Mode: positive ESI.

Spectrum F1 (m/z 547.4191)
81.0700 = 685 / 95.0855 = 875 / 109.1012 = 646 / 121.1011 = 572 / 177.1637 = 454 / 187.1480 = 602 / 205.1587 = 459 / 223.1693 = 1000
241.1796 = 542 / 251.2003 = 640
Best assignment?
Small ions: 109.1012 C8H13+, 95.0855 C7H11+, 81.0700 C6H9+. No confident formula. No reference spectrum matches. Elutes at 6.0 min.

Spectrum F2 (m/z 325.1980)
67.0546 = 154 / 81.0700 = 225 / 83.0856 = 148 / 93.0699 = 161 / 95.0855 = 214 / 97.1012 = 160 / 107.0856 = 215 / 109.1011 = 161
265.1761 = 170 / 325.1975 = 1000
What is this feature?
Mass differences fit C2H4O2 to 265.1761. Small ions: 109.1011 C8H13+, 107.0856 C8H11+, 97.1012 C7H13+, 95.0855 C7H11+, 93.0699 C7H9+, 83.0856 C6H11+, 81.0700 C6H9+, 67.0546 C5H7+. No confident formula. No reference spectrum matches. Elutes at 6.0 min.

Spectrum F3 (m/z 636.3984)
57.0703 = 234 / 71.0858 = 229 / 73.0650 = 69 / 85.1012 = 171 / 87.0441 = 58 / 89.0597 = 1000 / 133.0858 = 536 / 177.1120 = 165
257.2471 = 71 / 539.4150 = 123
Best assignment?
C28H62NO12S+; most likely C28H58O12S as [M+NH4]+. No structure assigned. Class: Organic sulfuric acids and derivatives. Elutes at 6.0 min.
Assigned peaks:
57.0703 C4H9+
71.0858 C5H11+
73.0650 C4H9O+
85.1012 C6H13+
87.0441 C4H7O2+
89.0597 C4H9O2+
177.1120 C8H17O4+
257.2471 C16H33O2+
539.4150 C28H59O9+ loss of H3NO3S
Structure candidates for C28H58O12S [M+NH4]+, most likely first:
50% CCCCCCCCCCCCOCCOCCOCCOCCOCCOCCOCCOCCOS(=O)(=O)O
50% not listed

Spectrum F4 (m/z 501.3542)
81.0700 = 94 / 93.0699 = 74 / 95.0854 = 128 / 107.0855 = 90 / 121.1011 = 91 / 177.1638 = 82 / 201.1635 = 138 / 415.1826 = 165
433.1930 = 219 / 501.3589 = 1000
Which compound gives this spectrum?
Small ions: 107.0855 C8H11+, 95.0854 C7H11+, 93.0699 C7H9+, 81.0700 C6H9+. No confident formula. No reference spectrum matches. Elutes at 6.0 min.

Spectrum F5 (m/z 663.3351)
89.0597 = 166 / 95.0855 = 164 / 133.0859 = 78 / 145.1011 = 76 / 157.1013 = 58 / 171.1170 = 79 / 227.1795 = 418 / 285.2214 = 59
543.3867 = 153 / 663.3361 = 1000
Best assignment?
Small ions: 171.1170 C13H15+, 157.1013 C12H13+, 145.1011 C11H13+, 95.0855 C7H11+, 89.0597 C4H9O2+. Tentative formulas, best first: C35H51O12+ (89% of fragment height). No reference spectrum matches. Elutes at 6.1 min.

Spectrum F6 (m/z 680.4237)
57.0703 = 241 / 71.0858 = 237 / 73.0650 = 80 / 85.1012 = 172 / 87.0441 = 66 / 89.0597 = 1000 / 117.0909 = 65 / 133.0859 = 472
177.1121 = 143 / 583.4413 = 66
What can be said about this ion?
Tentatively CCCCCCCCCCCCOCCOCCOCCOCCOCCOCCOCCOCCOCCOS(=O)(=O)O or a related isomer (C30H62O13S, [M+NH4]+). Class: Organic sulfuric acids and derivatives. Elutes at 6.1 min.
Assigned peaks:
57.0703 C4H9+
71.0858 C5H11+
73.0650 C4H9O+
85.1012 C6H13+
87.0441 C4H7O2+
89.0597 C4H9O2+
117.0909 C6H13O2+
177.1121 C8H17O4+
583.4413 C30H63O10+ loss of H3NO3S
Structure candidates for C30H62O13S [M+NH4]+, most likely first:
56% CCCCCCCCCCCCOCCOCCOCCOCCOCCOCCOCCOCCOCCOS(=O)(=O)O
44% not listed

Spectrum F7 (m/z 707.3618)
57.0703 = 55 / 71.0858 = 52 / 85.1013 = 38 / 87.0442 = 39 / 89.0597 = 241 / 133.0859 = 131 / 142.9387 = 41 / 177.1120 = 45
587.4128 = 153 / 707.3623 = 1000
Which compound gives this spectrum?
Small ions: 89.0597 C4H9O2+, 87.0442 C4H7O2+, 85.1013 C6H13+, 71.0858 C5H11+, 57.0703 C4H9+. No confident formula. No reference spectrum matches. Elutes at 6.1 min.

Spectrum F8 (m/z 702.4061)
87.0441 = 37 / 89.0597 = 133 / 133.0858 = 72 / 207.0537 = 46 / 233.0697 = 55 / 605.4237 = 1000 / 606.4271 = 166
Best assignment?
Tentative composition C30H65NNaO13S+. Another ion of the same compound would help confirm this. Elutes at 6.1 min.
Assigned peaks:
89.0597 C4H9O2+
605.4237 C30H62NaO10+ loss of H3NO3S

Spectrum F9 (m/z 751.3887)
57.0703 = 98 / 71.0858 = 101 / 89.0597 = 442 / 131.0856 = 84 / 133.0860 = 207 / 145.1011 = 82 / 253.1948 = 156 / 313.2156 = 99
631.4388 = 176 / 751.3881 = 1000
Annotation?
Small ions: 145.1011 C11H13+, 131.0856 C10H11+, 89.0597 C4H9O2+, 71.0858 C5H11+, 57.0703 C4H9+. No confident formula. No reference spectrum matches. Elutes at 6.1 min.

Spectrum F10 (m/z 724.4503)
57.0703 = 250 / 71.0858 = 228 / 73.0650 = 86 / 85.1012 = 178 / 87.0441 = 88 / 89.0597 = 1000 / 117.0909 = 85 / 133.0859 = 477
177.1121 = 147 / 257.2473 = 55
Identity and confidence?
Tentatively CCCCCCCCCCCCOCCOCCOCCOCCOCCOCCOCCOCCOCCOCCOS(=O)(=O)O or a related isomer (C32H66O14S, [M+NH4]+). Class: Organic sulfuric acids and derivatives. Elutes at 6.1 min.
Assigned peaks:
57.0703 C4H9+
71.0858 C5H11+
73.0650 C4H9O+
85.1012 C6H13+
87.0441 C4H7O2+
89.0597 C4H9O2+
117.0909 C6H13O2+
177.1121 C8H17O4+
257.2473 C16H33O2+
Structure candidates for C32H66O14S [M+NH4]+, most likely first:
61% CCCCCCCCCCCCOCCOCCOCCOCCOCCOCCOCCOCCOCCOCCOS(=O)(=O)O
39% not listed

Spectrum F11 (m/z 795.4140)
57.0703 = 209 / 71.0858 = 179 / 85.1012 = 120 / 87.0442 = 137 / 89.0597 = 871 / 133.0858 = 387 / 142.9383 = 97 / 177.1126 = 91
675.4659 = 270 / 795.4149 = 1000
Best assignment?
Small ions: 89.0597 C4H9O2+, 87.0442 C4H7O2+, 85.1012 C6H13+, 71.0858 C5H11+, 57.0703 C4H9+. No confident formula. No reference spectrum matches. Elutes at 6.1 min.

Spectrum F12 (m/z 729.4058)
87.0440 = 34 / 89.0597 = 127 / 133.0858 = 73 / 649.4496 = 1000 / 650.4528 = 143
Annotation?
Tentatively CCCCCCCCCCCCOCCOCCOCCOCCOCCOCCOCCOCCOCCOCCOS(=O)(=O)O or a related isomer (C32H66O14S, [M+Na]+). Elutes at 6.1 min.
Assigned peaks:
89.0597 C4H9O2+
649.4496 C32H66NaO11+ loss of SO3
Structure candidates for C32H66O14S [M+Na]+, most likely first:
68% CCCCCCCCCCCCOCCOCCOCCOCCOCCOCCOCCOCCOCCOCCOS(=O)(=O)O
32% not listed

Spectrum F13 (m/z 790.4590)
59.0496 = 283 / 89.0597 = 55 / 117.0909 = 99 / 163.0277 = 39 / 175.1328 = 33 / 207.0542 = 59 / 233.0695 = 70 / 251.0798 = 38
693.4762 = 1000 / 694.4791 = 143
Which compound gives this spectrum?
Small ions: 89.0597 C4H9O2+, 59.0496 C3H7O+. No confident formula. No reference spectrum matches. Elutes at 6.1 min.

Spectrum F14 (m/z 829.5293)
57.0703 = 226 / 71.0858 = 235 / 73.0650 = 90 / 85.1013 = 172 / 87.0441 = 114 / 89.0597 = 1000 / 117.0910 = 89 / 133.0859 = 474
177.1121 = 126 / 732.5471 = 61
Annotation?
Small ions: 117.0910 C6H13O2+, 89.0597 C4H9O2+, 87.0441 C4H7O2+, 85.1013 C6H13+, 73.0650 C4H9O+, 71.0858 C5H11+, 57.0703 C4H9+. No confident formula. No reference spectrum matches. Elutes at 6.1 min.

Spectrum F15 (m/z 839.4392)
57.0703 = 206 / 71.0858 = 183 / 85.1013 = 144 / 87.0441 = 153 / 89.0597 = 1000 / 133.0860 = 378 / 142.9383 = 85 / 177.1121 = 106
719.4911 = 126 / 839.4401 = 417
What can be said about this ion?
Small ions: 89.0597 C4H9O2+, 87.0441 C4H7O2+, 85.1013 C6H13+, 71.0858 C5H11+, 57.0703 C4H9+. No confident formula. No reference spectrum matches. Elutes at 6.1 min.

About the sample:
Sample origin: Homo sapiens
Acquired on: Q Exactive
Study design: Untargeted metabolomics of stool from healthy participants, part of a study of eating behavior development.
Clinical group: healthy
Material: stool
Method: C18 RP-UHPLC, Q Exactive, positive mode
Extract: ethanol-water (9:1)
Project: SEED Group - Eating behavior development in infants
